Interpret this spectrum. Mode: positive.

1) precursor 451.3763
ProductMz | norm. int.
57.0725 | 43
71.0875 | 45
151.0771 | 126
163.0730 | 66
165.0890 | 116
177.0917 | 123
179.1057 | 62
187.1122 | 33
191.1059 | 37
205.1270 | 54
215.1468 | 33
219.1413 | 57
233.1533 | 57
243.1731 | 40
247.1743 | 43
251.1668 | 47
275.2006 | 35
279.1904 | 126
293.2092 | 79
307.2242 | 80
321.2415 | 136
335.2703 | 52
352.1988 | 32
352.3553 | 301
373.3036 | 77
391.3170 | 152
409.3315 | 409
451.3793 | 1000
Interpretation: Precursor loses C3H6 to 409.3315. Formula: undetermined. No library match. Observed at 5.5 min.

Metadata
Source: Homo sapiens
Treatment: peak exercise
Material: plasma
Clinical group: scleroderma, low risk of PAH
Method: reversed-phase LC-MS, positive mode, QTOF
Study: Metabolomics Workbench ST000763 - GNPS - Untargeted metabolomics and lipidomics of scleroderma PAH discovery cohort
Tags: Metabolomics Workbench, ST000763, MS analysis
